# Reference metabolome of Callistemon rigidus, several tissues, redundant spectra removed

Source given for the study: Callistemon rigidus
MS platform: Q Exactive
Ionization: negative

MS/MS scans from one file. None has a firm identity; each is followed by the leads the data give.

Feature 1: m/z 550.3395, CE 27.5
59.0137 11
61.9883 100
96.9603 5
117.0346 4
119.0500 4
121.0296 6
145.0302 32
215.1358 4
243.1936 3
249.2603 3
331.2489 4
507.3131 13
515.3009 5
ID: Candidate ion formulas, none certain: C30H48NO8- (score 0.50, explains 73%). Small ions: 59.0137 C2H3O2-.

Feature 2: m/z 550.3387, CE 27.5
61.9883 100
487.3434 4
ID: Best ion formula, uncertain: C30H48NO8-. Confidence 0.81.

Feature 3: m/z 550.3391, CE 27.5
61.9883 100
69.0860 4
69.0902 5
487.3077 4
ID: Best ion formula, uncertain: C30H48NO8-. Confidence 0.74.
Assigned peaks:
487.3077 C29H43O6- loss of CH5NO2

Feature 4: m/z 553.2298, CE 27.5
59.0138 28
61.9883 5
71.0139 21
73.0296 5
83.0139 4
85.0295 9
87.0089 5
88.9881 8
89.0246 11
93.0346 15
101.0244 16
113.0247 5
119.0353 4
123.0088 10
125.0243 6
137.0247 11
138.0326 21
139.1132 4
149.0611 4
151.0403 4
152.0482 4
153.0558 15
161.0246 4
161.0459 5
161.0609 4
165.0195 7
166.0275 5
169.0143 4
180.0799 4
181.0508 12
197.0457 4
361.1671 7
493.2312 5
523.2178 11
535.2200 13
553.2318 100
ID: Best ion formula, uncertain: C27H37O12-. Confidence 0.90.
Assigned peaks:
553.2318 C27H37O12- precursor
535.2200 C27H35O11- loss of H2O
523.2178 C26H35O11- loss of CH2O
361.1671 C20H25O6-
197.0457 C9H9O5-
181.0508 C9H9O4-
180.0799 C10H12O3-•
169.0143 C7H5O5-
166.0275 C8H6O4-•
165.0195 C8H5O4-
161.0609 C10H9O2-
161.0459 C6H9O5-
161.0246 C9H5O3-
153.0558 C8H9O3-
152.0482 C8H8O3-•
151.0403 C8H7O3-
149.0611 C9H9O2-
139.1132 C9H15O-
138.0326 C7H6O3-•
137.0247 C7H5O3-
125.0243 C6H5O3-
119.0353 C4H7O4-
113.0247 C5H5O3-
101.0244 C4H5O3-
93.0346 C6H5O-
89.0246 C3H5O3-
88.9881 C2HO4-
87.0089 C3H3O3-
85.0295 C4H5O2-
83.0139 C4H3O2-
73.0296 C3H5O2-
71.0139 C3H3O2-
59.0138 C2H3O2-

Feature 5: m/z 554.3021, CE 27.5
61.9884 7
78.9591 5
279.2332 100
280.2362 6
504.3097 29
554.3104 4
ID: Probably LPC 18:2, C26H50NO7P, as [M+Cl]-. Confidence 0.71.
Assigned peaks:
279.2332 C18H31O2-

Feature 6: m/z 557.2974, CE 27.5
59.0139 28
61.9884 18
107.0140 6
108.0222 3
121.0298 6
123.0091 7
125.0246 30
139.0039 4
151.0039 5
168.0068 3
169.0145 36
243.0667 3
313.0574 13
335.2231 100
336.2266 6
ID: Small ions: 125.0246 C6H5O3-, 59.0139 C2H3O2-.

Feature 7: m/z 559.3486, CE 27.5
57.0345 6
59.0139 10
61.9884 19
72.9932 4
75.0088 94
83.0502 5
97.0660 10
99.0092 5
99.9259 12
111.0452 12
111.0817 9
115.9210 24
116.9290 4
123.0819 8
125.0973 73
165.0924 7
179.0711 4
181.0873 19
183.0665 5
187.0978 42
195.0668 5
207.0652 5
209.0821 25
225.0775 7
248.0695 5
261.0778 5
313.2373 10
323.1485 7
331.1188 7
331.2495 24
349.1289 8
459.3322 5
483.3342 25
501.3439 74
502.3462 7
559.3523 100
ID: Best ion formula, uncertain: C29H51O10-. Confidence 0.83.
Assigned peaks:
559.3523 C29H51O10- precursor
501.3439 C27H49O8- loss of C2H2O2
483.3342 C27H47O7- loss of C2H4O3
459.3322 C25H47O7-
331.2495 C18H35O5-
261.0778 C14H13O5-
225.0775 C11H13O5-
209.0821 C11H13O4-
195.0668 C10H11O4-
187.0978 C9H15O4-
183.0665 C9H11O4-
181.0873 C10H13O3-
179.0711 C10H11O3-
165.0924 C10H13O2-
125.0973 C8H13O-
123.0819 C8H11O-
111.0817 C7H11O-
111.0452 C6H7O2-
99.0092 C4H3O3-
97.0660 C6H9O-
83.0502 C5H7O-
75.0088 C2H3O3-
72.9932 C2HO3-
59.0139 C2H3O2-
57.0345 C3H5O-

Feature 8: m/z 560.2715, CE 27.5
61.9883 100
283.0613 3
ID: Best ion formula, uncertain: C26H42NO12-. Confidence 0.51.
